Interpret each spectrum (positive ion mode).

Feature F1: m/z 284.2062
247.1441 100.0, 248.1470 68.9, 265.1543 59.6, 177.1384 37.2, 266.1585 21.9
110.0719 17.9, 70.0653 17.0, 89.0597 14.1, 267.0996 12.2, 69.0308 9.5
The ion is C12H30NO6+. This scan alone may not settle the call. Eluted at 144 s.

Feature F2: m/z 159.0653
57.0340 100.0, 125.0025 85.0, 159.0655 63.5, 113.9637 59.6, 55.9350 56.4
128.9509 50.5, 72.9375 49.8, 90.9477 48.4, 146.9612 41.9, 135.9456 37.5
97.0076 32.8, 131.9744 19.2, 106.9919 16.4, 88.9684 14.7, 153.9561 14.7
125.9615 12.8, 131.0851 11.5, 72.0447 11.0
Best ion formula, uncertain: C7H11O4+. This scan alone may not settle the call. Much of the strong signal is not assigned to this ion. Eluted at 124 s.

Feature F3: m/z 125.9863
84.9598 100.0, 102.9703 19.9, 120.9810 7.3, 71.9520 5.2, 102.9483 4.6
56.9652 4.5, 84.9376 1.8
Likely calcium adduct ion: CaC3H4NO2+. (p = 0.65). Eluted at 109 s.

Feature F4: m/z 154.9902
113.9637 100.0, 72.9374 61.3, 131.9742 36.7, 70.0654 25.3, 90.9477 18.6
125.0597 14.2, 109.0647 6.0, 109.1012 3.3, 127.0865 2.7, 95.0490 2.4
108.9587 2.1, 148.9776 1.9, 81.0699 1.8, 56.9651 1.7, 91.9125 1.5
Likely inorganic or metal-containing ion. (p = 0.80). Eluted at 122 s.

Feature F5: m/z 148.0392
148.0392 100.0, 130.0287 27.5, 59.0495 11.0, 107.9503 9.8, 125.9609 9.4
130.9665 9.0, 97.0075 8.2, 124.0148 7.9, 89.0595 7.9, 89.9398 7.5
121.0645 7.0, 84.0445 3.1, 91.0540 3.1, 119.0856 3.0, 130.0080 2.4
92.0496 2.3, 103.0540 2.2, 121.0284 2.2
Ion C8H6NO2+, likely [M+H]+ of C8H5NO2; structure open. Eluted at 124 s.

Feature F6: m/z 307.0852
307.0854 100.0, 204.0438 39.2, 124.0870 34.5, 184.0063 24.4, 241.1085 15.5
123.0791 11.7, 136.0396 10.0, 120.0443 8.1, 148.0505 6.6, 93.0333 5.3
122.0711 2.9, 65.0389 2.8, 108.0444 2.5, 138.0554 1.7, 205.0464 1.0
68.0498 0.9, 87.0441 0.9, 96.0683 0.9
[M+H]+ of C13H14N4O3S, probably Cc1cc(C)nc(NS(=O)(=O)c2ccc(NC=O)cc2)n1. Likely class: Benzene and substituted derivatives. (p = 0.73). Eluted at 142 s.
Peak assignments: 307.0854 C13H15N4O3S+ precursor | 241.1085 C13H13N4O+ (loss of H2O2S) | 204.0438 C6H10N3O3S+ | 184.0063 C7H6NO3S+ | 148.0505 C7H6N3O+ | 138.0554 C7H8NO2+ | 136.0396 C7H6NO2+ | 124.0870 C6H10N3+ | 123.0791 C6H9N3+• | 122.0711 C6H8N3+ | 120.0443 C7H6NO+ | 108.0444 C6H6NO+ | 93.0333 C6H5O+ | 65.0389 C5H5+
Possible structures for C13H14N4O3S [M+H]+ (probability): Cc1cc(C)nc(NS(=O)(=O)c2ccc(NC=O)cc2)n1: 73% | not listed: 27%

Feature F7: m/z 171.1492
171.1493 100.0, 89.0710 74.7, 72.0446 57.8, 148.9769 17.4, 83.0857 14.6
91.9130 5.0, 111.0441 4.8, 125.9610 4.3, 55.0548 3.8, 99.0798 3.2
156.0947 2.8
Ion C9H19N2O+, likely [M+H]+ of C9H18N2O; structure open. (p = 0.89). Eluted at 112 s.
Peak assignments: 171.1493 C9H19N2O+ precursor | 99.0798 C6H11O+ (loss of C3H8N2) | 89.0710 C3H9N2O+ (loss of C6H10) | 83.0857 C6H11+ (loss of C3H8N2O) | 72.0446 C3H6NO+ (loss of C6H13N) | 55.0548 C4H7+
Possible structures for C9H18N2O [M+H]+ (probability): 3-Cyclohexyl-1,1-dimethylurea, CN(C)C(=O)NC1CCCCC1: 14% | not listed: 86%

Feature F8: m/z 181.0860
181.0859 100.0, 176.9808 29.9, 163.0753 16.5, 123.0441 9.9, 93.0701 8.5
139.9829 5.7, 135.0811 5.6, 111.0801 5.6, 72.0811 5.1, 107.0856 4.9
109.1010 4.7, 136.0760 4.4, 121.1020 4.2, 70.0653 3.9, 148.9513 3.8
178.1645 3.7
Precursor loses H2O to 163.0753, CH2O2 to 135.0811, C2H2O3 to 107.0856. Low-mass fragments fit 136.0760 C8H10NO+, 135.0811 C9H11O+, 123.0441 C7H7O2+, 121.1020 C9H13+, 109.1010 C8H13+, 107.0856 C8H11+, 93.0701 C7H9+, 72.0811 C4H10N+, 70.0653 C4H8N+. Eluted at 120 s.

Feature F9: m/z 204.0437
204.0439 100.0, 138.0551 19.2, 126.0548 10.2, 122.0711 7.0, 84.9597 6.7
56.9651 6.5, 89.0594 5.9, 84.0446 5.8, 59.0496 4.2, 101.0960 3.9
Best ion formula, uncertain: C6H10N3O3S+. This ion alone may not settle the call. Eluted at 143 s.

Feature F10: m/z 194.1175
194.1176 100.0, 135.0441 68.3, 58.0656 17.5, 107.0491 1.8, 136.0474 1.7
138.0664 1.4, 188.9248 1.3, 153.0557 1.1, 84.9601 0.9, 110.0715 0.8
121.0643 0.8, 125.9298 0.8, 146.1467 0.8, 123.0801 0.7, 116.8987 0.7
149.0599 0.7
[M]+ of C11H16NO2; best candidate, uncertain: (4-carboxyphenyl)methyl-trimethylazanium, C[N+](C)(C)Cc1ccc(C(=O)O)cc1. (p = 0.57). Eluted at 128 s.
Peak assignments: 194.1176 C11H16NO2+ precursor | 135.0441 C8H7O2+ (loss of C3H9N) | 58.0656 C3H8N+
Possible structures for C11H16NO2 [M]+ (probability): (4-carboxyphenyl)methyl-trimethylazanium, C[N+](C)(C)Cc1ccc(C(=O)O)cc1: 57% | (3-carboxyphenyl)methyl-trimethylazanium, C[N+](C)(C)Cc1cccc(C(=O)O)c1: 6% | not listed: 37%

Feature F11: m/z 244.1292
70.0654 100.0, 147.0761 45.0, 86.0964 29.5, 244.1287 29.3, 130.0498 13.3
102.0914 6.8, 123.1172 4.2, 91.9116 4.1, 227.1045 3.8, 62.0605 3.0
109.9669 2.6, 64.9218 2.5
Likely Pro-Gln, NC(=O)CCC(NC(=O)C1CCCN1)C(=O)O or a close isomer (C10H17N3O4, [M+H]+). Likely class: Carboxylic acids and derivatives. (p = 0.81). Eluted at 139 s.
Peak assignments: 244.1287 C10H18N3O4+ precursor | 147.0761 C5H11N2O3+ (loss of C5H7NO) | 130.0498 C5H8NO3+ | 123.1172 C9H15+ | 102.0914 C5H12NO+ | 86.0964 C5H12N+ | 70.0654 C4H8N+
Possible structures for C10H17N3O4 [M+H]+ (probability): Pro-Gln, NC(=O)CCC(NC(=O)C1CCCN1)C(=O)O: 81% | not listed: 19%

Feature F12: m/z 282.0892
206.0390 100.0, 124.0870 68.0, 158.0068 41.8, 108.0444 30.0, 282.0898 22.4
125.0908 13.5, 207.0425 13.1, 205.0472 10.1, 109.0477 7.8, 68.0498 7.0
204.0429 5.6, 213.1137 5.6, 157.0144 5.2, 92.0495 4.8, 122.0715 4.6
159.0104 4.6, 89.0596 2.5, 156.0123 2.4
Low-mass fragments fit 124.0870 C6H10N3+, 108.0444 C6H6NO+, 68.0498 C4H6N+. Eluted at 142 s.

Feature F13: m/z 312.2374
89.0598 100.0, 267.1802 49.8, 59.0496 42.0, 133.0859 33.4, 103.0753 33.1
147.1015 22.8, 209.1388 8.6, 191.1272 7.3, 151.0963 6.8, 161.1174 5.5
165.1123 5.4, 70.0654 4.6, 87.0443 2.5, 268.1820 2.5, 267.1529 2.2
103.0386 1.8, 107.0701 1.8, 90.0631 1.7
Ion C14H34NO6+, likely [M+NH4]+ of C14H30O6; structure open. This scan alone may not settle the call. (p = 0.76). Eluted at 144 s.
Peak assignments: 267.1802 C12H27O6+ (loss of C2H7N) | 209.1388 C9H21O5+ | 165.1123 C7H17O4+ | 161.1174 C8H17O3+ | 151.0963 C6H15O4+ | 147.1015 C7H15O3+ | 133.0859 C6H13O3+ | 103.0753 C5H11O2+ | 89.0598 C4H9O2+ | 59.0496 C3H7O+

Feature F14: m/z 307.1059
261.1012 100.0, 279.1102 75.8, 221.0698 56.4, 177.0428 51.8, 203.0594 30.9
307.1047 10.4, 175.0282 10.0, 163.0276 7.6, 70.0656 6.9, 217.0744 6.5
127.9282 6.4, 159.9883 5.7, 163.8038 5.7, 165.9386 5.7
Likely metal adduct ion. (p = 0.57). Eluted at 119 s.

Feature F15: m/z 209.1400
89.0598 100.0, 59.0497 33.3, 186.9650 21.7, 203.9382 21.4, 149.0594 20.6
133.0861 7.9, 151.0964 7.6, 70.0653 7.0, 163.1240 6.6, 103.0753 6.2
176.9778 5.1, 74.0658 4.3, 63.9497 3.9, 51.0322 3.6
Low-mass fragments fit 133.0861 C6H13O3+, 89.0598 C4H9O2+, 70.0653 C4H8N+, 59.0497 C3H7O+. Eluted at 146 s.

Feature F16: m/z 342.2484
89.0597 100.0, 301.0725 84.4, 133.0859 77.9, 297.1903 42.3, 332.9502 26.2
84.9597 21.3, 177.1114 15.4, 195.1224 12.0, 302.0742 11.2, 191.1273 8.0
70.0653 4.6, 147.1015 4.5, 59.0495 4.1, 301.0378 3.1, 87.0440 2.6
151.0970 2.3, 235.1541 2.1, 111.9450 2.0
Ion C15H36NO7+, likely [M+NH4]+ of C15H32O7; structure open. This scan alone may not settle the call. (p = 0.73). Eluted at 140 s.
Peak assignments: 297.1903 C13H29O7+ (loss of C2H7N) | 195.1224 C8H19O5+ | 177.1114 C8H17O4+ | 147.1015 C7H15O3+ | 133.0859 C6H13O3+ | 89.0597 C4H9O2+ | 59.0495 C3H7O+
Possible structures for C15H32O7 [M+NH4]+ (probability): CC(C)OCCOCCOCCOCCOCCOCCO: 10% | CCCOCCOCCOCCOCCOCCOCCO: 3% | not listed: 87%

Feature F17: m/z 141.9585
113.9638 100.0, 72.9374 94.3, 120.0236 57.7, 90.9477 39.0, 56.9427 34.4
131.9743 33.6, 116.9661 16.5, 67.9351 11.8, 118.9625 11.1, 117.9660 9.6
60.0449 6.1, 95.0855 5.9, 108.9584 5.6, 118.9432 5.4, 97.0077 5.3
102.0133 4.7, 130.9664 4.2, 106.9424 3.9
Likely inorganic or metal-containing ion. (p = 0.80). Eluted at 143 s.

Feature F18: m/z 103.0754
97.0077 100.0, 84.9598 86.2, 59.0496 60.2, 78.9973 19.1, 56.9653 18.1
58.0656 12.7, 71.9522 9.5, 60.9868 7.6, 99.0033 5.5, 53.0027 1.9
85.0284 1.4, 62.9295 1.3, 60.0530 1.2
The ion is C5H11O2+. Much of the strong signal is not assigned to this ion. Eluted at 120 s.

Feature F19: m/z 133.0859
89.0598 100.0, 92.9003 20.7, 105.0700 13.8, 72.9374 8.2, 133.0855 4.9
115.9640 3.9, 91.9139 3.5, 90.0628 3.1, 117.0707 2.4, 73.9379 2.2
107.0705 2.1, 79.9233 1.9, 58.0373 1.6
Tentatively Paraldehyde, CC1OC(C)OC(C)O1 or a related isomer (C6H12O3, [M+H]+). (p = 0.51). Eluted at 111 s.
Peak assignments: 133.0855 C6H13O3+ precursor | 89.0598 C4H9O2+ (loss of C2H4O)
Possible structures for C6H12O3 [M+H]+ (probability): Paraldehyde, CC1OC(C)OC(C)O1: 16% | 9-Crown-3, C1COCCOCCO1: 16% | not listed: 68%

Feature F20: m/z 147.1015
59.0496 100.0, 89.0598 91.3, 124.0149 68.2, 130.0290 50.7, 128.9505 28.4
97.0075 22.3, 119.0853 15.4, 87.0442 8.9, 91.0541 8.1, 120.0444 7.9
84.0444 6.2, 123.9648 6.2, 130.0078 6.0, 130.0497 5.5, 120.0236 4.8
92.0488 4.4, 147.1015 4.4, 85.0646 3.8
Ion C7H15O3+, likely [M+H]+ of C7H14O3; structure open. (p = 0.74). Eluted at 121 s.
Peak assignments: 147.1015 C7H15O3+ precursor | 89.0598 C4H9O2+ (loss of C3H6O) | 87.0442 C4H7O2+ (loss of C3H8O) | 59.0496 C3H7O+ (loss of C4H8O2)
Possible structures for C7H14O3 [M+H]+ (probability): 2-(2-prop-1-en-2-yloxyethoxy)ethanol, C=C(C)OCCOCCO: 12% | 2-(2-prop-2-enoxyethoxy)ethanol, C=CCOCCOCCO: 11% | 1,4,7-trioxecane, C1COCCOCCOC1: 4% | 2,2-dimethyl-1,3,6-trioxocane, CC1(C)OCCOCCO1: 4% | not listed: 69%

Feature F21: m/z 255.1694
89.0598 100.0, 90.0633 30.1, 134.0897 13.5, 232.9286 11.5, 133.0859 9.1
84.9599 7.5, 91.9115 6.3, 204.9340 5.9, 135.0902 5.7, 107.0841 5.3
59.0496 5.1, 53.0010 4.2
Best ion formula, uncertain: C13H23N2O3+. This scan alone may not settle the call. (p = 0.69). Eluted at 113 s.
Peak assignments: 59.0496 C3H7O+

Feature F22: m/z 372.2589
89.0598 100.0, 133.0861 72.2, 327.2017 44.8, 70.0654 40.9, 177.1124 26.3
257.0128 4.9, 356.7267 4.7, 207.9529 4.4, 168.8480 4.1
Best ion formula, uncertain: C16H38NO8+. Likely class: Organooxygen compounds. (p = 0.87). Eluted at 135 s.
Peak assignments: 327.2017 C14H31O8+ (loss of C2H7N) | 177.1124 C8H17O4+ | 133.0861 C6H13O3+ | 89.0598 C4H9O2+

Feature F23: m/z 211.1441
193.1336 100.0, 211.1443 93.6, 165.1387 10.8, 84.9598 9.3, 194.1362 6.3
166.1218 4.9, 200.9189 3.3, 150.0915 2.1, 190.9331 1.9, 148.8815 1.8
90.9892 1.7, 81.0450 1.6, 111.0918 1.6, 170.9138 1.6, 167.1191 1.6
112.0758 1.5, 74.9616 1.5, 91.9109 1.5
[M+H]+ of C11H18N2O2; best candidate, uncertain: 8-(1H-imidazol-5-yl)octanoic acid, O=C(O)CCCCCCCc1cnc[nH]1. (p = 0.53). Eluted at 118 s.
Peak assignments: 211.1443 C11H19N2O2+ precursor | 193.1336 C11H17N2O+ (loss of H2O) | 166.1218 C10H16NO+ (loss of CH3NO) | 165.1387 C10H17N2+ (loss of CH2O2)
Possible structures for C11H18N2O2 [M+H]+ (probability): 8-(1H-imidazol-5-yl)octanoic acid, O=C(O)CCCCCCCc1cnc[nH]1: 53% | not listed: 47%

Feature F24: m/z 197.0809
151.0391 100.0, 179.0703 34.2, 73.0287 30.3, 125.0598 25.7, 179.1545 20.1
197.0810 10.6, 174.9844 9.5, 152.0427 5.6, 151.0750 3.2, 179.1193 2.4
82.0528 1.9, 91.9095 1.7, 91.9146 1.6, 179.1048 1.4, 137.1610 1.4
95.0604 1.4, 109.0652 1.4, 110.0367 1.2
[M+H]+ of C10H12O4; best candidate, uncertain: beta-Hydroxypropiovanillone, COc1cc(C(=O)CCO)ccc1O. Likely class: Organooxygen compounds. (p = 0.55). Eluted at 123 s.
Peak assignments: 197.0810 C10H13O4+ precursor | 179.0703 C10H11O3+ (loss of H2O) | 151.0391 C8H7O3+ (loss of C2H6O) | 125.0598 C7H9O2+ (loss of C3H4O2) | 73.0287 C3H5O2+
Possible structures for C10H12O4 [M+H]+ (probability): beta-Hydroxypropiovanillone, COc1cc(C(=O)CCO)ccc1O: 55% | 3-hydroxy-1-(3-hydroxy-4-methoxyphenyl)propan-1-one, COc1ccc(C(=O)CCO)cc1O: 3% | not listed: 42%

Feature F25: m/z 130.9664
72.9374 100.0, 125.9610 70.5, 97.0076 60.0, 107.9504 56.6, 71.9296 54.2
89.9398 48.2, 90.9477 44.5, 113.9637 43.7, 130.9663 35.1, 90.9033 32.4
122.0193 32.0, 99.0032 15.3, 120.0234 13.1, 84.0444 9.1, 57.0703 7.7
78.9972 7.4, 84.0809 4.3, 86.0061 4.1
Likely iron adduct ion: FeC2H5NO2+. (p = 0.97). Eluted at 126 s.

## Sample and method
Organism or sample type: Homo sapiens
Instrument: Q Exactive
Preparation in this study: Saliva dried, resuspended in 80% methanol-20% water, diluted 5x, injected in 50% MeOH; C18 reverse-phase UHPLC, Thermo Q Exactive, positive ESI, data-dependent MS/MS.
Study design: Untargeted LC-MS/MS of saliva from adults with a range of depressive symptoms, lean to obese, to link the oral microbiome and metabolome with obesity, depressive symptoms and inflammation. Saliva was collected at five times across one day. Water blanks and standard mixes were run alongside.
Extract: 80% methanol
Material: saliva
Time: 19:00 h
Dataset: SEED - Saliva Dataset
Keywords: saliva, human, SEED
